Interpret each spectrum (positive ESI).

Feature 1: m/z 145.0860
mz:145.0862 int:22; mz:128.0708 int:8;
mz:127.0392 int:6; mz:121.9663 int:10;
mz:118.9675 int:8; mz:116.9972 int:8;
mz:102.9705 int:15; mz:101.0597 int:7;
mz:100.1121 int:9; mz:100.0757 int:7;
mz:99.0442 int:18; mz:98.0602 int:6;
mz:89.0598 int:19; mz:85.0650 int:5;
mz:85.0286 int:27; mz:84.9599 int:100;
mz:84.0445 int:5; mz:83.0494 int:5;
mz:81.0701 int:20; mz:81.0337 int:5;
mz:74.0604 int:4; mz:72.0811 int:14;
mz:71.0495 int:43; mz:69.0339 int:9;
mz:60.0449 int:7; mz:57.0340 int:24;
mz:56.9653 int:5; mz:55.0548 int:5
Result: Ion C7H13O3+, likely [M+H]+ of C7H12O3; structure open. Observed at 1.1 min.
Annotated peaks: 145.0862: precursor; 101.0597: C5H9O2+; 99.0442: C5H7O2+; 89.0598: C4H9O2+; 85.0650: C5H9O+; 85.0286: C4H5O2+; 83.0494: C5H7O+; 81.0701: C6H9+; 81.0337: C5H5O+; 71.0495: C4H7O+; 69.0339: C4H5O+; 57.0340: C3H5O+; 55.0548: C4H7+

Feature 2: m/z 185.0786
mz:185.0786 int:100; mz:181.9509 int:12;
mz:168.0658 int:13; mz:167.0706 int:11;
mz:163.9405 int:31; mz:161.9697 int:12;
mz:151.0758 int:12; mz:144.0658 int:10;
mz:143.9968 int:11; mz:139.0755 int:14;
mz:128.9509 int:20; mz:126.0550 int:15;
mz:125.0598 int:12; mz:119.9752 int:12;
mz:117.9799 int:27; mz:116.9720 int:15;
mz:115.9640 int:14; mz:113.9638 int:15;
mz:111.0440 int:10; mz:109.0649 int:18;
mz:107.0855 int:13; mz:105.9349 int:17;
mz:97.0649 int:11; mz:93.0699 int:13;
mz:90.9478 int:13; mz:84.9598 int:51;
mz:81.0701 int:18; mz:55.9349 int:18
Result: The ion is C7H14NaO4+. This ion alone may not settle the call. Some main peaks are unassigned, so the spectrum may be mixed. Observed at 1.1 min.

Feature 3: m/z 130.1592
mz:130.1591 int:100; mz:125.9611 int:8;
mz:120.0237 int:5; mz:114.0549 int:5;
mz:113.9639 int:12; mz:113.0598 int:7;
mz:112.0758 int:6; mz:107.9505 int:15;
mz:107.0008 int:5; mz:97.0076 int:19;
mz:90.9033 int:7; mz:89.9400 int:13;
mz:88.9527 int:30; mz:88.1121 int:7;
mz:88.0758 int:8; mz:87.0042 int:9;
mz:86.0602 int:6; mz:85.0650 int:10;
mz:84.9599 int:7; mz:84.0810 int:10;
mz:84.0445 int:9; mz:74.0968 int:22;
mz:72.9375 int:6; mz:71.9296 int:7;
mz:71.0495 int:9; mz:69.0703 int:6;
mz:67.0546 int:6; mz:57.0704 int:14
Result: The ion is C8H20N+. A better scan would help confirm this. Observed at 1.1 min.

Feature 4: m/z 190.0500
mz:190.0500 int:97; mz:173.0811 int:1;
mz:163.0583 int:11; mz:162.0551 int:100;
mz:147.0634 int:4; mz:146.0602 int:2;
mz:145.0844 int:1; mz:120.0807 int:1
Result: Likely Kynurenic acid, O=C(O)c1cc(=O)c2ccccc2[nH]1 (C10H7NO3, [M+H]+). Observed at 1.1 min.
Annotated peaks: 190.0500: precursor; 162.0551: C9H8NO2+
Ranked candidates for C10H7NO3 [M+H]+: Kynurenic acid, O=C(O)c1cc(=O)c2ccccc2[nH]1: 0.78; other: 0.22

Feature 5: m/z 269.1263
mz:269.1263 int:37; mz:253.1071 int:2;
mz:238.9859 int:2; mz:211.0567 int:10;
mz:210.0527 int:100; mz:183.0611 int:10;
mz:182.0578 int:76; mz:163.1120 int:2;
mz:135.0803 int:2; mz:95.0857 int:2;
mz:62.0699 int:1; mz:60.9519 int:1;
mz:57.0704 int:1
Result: Likely Hypaphorine, C[N+](C)(C)C(Cc1c[nH]c2ccccc12)C(=O)O (C14H18N2O2, [M+Na]+). Observed at 1.1 min.
Annotated peaks: 269.1263: precursor; 210.0527: C11H9NNaO2+; 182.0578: C10H9NNaO+
Ranked candidates: Hypaphorine, C[N+](C)(C)C(Cc1c[nH]c2ccccc12)C(=O)O as [M+Na]+: 0.81; 3-(1H-indol-3-yl)-2-(propylamino)propanoic acid, CCCNC(Cc1c[nH]c2ccccc12)C(=O)O as [M+Na]+: 0.07; other: 0.12

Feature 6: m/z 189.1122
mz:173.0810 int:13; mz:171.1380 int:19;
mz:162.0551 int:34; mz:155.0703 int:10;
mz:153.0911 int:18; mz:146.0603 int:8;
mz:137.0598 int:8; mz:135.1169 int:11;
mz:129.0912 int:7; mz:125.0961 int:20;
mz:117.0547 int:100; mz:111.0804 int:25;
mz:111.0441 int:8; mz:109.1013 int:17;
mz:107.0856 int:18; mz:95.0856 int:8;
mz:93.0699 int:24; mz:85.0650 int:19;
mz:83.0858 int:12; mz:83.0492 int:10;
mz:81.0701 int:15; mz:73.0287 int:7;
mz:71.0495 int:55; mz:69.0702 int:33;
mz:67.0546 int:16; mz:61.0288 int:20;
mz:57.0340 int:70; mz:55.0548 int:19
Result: Ion C9H17O4+, likely [M+H]+ of C9H16O4; structure open. Observed at 1.2 min.
Annotated peaks: 173.0810: C8H13O4+; 155.0703: C8H11O3+; 153.0911: C9H13O2+; 137.0598: C8H9O2+; 129.0912: C7H13O2+; 125.0961: C8H13O+; 117.0547: C5H9O3+; 111.0804: C7H11O+; 111.0441: C6H7O2+; 109.1013: C8H13+; 107.0856: C8H11+; 95.0856: C7H11+; 93.0699: C7H9+; 85.0650: C5H9O+; 83.0858: C6H11+; 83.0492: C5H7O+; 81.0701: C6H9+; 73.0287: C3H5O2+; 71.0495: C4H7O+; 69.0702: C5H9+; 67.0546: C5H7+; 61.0288: C2H5O2+; 57.0340: C3H5O+; 55.0548: C4H7+

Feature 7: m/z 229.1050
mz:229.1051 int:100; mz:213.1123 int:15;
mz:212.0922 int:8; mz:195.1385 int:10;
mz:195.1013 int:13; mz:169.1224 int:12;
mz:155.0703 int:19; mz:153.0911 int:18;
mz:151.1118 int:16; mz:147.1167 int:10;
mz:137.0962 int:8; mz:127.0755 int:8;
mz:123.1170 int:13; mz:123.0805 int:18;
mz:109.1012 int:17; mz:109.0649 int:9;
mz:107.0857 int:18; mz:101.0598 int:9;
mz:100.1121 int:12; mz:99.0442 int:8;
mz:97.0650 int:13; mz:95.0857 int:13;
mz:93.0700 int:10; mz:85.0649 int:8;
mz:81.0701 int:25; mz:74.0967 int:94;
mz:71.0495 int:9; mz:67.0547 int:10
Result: Low-mass fragments fit 155.0703 C8H11O3+, 101.0598 C5H9O2+, 93.0700 C7H9+, 85.0649 C5H9O+, 74.0967 C4H12N+, 71.0495 C4H7O+, 67.0547 C5H7+. Formula: undetermined. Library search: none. Observed at 1.2 min.

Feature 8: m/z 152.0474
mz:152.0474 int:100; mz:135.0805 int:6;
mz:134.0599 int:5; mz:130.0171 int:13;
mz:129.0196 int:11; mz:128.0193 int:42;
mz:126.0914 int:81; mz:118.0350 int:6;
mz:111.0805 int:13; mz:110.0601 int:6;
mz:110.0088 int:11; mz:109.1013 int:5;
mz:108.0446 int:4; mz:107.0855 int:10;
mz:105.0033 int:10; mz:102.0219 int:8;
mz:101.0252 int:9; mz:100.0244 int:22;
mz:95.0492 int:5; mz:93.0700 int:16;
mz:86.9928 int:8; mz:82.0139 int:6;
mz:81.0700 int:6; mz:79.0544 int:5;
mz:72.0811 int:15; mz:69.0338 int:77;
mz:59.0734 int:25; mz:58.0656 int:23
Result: Tentative composition C6H11KNO+. This ion alone may not settle the call. Observed at 1.2 min.

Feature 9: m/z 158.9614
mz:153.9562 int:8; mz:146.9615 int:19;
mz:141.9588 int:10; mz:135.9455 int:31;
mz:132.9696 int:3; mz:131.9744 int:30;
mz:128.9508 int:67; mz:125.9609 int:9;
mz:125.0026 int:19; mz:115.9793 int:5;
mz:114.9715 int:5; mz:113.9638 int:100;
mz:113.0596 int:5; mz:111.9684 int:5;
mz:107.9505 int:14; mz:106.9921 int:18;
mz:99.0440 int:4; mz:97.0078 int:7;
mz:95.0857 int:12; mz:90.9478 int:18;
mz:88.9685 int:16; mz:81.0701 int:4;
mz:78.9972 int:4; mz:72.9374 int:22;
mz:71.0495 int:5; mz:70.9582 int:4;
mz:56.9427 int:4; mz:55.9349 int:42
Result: Reads as inorganic or metal-containing ion. Observed at 1.2 min.

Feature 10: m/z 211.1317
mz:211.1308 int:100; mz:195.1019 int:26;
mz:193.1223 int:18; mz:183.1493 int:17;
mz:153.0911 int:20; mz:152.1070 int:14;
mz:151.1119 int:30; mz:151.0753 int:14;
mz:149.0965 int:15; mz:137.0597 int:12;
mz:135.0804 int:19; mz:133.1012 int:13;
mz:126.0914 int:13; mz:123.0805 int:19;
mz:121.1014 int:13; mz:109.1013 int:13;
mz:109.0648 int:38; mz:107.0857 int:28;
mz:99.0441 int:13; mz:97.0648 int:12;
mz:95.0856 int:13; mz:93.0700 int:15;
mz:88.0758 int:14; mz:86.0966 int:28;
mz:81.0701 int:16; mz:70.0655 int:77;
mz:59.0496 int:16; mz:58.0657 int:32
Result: Low-mass fragments fit 153.0911 C9H13O2+, 152.1070 C9H14NO+, 151.1119 C10H15O+, 149.0965 C10H13O+, 137.0597 C8H9O2+, 135.0804 C9H11O+, 133.1012 C10H13+, 123.0805 C8H11O+, 121.1014 C9H13+, 109.1013 C8H13+, 109.0648 C7H9O+, 107.0857 C8H11+, 99.0441 C5H7O2+, 97.0648 C6H9O+, 95.0856 C7H11+, 93.0700 C7H9+, 88.0758 C4H10NO+, 86.0966 C5H12N+, 81.0701 C6H9+, 59.0496 C3H7O+. Often a marker: 86.0966 (leucine or isoleucine immonium); isomers are possible. Formula: undetermined. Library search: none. Observed at 1.2 min.

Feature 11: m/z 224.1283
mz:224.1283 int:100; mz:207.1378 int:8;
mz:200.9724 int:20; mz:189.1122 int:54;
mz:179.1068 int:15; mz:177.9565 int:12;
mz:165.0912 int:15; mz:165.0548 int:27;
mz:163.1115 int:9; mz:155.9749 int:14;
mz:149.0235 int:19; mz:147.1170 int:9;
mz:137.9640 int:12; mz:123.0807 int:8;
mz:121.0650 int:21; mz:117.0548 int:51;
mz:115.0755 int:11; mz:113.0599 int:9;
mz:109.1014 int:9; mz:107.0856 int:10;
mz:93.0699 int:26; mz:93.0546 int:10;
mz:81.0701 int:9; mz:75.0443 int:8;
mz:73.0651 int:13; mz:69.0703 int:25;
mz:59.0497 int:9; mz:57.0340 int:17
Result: Tentative composition C12H18NO3+. Observed at 1.2 min.
Annotated peaks: 224.1283: precursor; 179.1068: C11H15O2+; 165.0912: C10H13O2+; 165.0548: C9H9O3+; 163.1115: C11H15O+; 147.1170: C11H15+; 123.0807: C8H11O+; 121.0650: C8H9O+; 117.0548: C5H9O3+; 115.0755: C6H11O2+; 113.0599: C6H9O2+; 109.1014: C8H13+; 107.0856: C8H11+; 93.0699: C7H9+; 93.0546: C3H9O3+; 81.0701: C6H9+; 75.0443: C3H7O2+; 73.0651: C4H9O+; 69.0703: C5H9+; 59.0497: C3H7O+; 57.0340: C3H5O+

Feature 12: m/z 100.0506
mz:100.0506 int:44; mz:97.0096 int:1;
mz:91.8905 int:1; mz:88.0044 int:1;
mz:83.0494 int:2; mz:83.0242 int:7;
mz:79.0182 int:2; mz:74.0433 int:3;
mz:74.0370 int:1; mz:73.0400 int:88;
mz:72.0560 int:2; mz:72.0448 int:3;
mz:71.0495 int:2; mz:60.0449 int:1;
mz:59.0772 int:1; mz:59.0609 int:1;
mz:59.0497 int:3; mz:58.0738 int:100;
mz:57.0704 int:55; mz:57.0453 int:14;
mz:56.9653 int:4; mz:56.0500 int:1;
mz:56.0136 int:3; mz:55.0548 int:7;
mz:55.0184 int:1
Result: Ion C3H6N3O+, likely [M+H]+ of C3H5N3O; structure open. Observed at 1.2 min.

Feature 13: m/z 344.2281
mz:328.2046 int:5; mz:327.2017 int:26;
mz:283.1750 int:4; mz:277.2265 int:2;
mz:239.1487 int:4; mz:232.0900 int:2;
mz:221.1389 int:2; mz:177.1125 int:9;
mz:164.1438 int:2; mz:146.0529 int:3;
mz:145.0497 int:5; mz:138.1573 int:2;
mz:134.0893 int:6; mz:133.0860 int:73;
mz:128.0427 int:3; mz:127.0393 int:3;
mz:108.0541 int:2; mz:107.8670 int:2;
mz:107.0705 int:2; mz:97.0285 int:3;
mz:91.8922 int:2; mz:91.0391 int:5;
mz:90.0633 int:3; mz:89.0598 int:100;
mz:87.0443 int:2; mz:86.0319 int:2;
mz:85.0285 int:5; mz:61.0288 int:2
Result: Tentatively heptaethylene glycol, OCCOCCOCCOCCOCCOCCOCCO (C14H30O8, [M+NH4]+). Class: Organooxygen compounds. Observed at 1.3 min.
Annotated peaks: 327.2017: C14H31O8+; 283.1750: C12H27O7+; 177.1125: C8H17O4+; 145.0497: C6H9O4+; 133.0860: C6H13O3+; 91.0391: C3H7O3+; 89.0598: C4H9O2+; 85.0285: C4H5O2+
Ranked candidates for C14H30O8 [M+NH4]+: heptaethylene glycol, OCCOCCOCCOCCOCCOCCOCCO: 0.60; other: 0.40

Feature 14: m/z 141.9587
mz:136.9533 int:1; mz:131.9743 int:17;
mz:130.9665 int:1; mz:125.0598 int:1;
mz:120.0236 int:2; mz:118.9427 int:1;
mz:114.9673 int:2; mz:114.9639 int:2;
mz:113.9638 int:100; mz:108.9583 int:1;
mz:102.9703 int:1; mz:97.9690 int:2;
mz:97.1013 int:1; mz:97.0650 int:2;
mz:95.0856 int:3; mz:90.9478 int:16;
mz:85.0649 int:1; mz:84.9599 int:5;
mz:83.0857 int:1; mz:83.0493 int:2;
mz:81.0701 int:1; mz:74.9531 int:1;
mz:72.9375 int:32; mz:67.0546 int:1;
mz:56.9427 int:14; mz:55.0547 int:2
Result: Reads as inorganic or metal-containing ion. Observed at 1.3 min.

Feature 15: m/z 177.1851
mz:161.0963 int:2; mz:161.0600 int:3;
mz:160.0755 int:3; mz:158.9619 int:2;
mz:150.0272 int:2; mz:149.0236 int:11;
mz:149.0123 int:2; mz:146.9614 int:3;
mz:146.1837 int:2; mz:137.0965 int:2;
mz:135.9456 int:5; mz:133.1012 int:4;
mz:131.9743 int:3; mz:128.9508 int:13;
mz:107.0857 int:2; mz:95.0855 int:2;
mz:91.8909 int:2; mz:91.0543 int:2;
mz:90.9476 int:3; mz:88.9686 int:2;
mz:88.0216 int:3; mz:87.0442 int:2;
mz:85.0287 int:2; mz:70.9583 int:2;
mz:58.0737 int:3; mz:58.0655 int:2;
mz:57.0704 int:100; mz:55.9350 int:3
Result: Tentative composition C10H25O2+. Observed at 1.3 min.
Annotated peaks: 57.0704: C4H9+
Ranked candidates for C5H12O [2M+H]+: Methyl tert-butyl ether, COC(C)(C)C: 0.30; other: 0.70

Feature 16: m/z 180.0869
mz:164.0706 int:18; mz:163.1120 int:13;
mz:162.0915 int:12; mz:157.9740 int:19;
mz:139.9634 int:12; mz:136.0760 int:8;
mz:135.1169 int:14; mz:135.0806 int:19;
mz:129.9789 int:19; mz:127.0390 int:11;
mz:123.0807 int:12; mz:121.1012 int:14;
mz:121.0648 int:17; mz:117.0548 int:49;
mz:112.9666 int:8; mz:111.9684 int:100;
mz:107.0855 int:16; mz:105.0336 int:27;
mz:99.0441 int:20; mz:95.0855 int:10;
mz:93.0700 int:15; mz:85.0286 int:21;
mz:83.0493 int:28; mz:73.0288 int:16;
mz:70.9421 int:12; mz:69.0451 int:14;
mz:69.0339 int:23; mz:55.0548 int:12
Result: The ion is C6H14NO5+. A better scan would help confirm this. Some main peaks are unassigned, so the spectrum may be mixed. Observed at 1.3 min.

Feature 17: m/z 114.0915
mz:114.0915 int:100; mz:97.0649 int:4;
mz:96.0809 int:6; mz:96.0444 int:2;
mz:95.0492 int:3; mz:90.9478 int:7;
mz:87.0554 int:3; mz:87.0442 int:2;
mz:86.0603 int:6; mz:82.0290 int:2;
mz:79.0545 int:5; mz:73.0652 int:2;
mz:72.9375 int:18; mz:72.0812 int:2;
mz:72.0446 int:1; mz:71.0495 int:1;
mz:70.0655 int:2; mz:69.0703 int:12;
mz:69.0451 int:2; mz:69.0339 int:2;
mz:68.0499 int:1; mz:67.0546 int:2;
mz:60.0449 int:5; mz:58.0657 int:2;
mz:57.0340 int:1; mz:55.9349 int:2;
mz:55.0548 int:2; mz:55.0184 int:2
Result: The ion is C6H12NO+. Observed at 1.3 min.
Annotated peaks: 114.0915: precursor; 97.0649: C6H9O+; 96.0809: C6H10N+; 86.0603: C4H8NO+; 79.0545: C6H7+; 73.0652: C4H9O+; 72.0812: C4H10N+; 72.0446: C3H6NO+; 71.0495: C4H7O+; 70.0655: C4H8N+; 69.0703: C5H9+; 69.0339: C4H5O+; 68.0499: C4H6N+; 67.0546: C5H7+; 60.0449: C2H6NO+; 58.0657: C3H8N+; 57.0340: C3H5O+; 55.0548: C4H7+; 55.0184: C3H3O+

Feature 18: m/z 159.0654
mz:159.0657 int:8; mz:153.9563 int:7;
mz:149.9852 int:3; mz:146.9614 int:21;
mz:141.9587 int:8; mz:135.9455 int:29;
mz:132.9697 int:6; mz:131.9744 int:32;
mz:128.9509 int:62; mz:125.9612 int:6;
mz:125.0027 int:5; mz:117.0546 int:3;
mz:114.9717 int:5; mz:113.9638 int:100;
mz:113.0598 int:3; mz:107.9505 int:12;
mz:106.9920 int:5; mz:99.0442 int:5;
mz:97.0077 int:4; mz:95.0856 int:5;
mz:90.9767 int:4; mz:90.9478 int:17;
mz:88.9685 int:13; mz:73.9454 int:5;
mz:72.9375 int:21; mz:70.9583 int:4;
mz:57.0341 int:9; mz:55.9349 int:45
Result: Tentative composition C7H11O4+. May be an in-source fragment. Some main peaks are unassigned, so the spectrum may be mixed. Observed at 1.3 min.

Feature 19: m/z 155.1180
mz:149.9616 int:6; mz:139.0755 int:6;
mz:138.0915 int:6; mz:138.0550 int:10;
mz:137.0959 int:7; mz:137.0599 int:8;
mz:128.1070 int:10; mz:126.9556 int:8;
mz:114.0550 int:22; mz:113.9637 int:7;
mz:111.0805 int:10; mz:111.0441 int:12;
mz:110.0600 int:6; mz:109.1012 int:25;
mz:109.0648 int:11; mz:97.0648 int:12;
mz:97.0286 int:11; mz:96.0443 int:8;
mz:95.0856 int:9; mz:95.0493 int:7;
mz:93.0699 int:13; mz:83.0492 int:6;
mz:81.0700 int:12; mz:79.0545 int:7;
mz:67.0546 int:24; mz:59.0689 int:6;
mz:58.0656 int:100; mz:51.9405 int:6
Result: Ion C8H15N2O+, likely [M+H]+ of C8H14N2O; structure open. Observed at 1.3 min.
Annotated peaks: 138.0915: C8H12NO+; 128.1070: C7H14NO+; 111.0805: C7H11O+; 110.0600: C6H8NO+; 109.0648: C7H9O+; 97.0648: C6H9O+; 96.0443: C5H6NO+; 95.0856: C7H11+; 95.0493: C6H7O+; 93.0699: C7H9+; 83.0492: C5H7O+; 81.0700: C6H9+; 79.0545: C6H7+; 67.0546: C5H7+; 58.0656: C3H8N+

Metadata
Source: Homo sapiens
Instrument: Q Exactive
Study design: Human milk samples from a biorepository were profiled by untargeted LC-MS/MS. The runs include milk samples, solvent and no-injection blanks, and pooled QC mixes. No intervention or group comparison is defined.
Sample metadata: material: human milk
Keywords: Human milk, Breastmilk
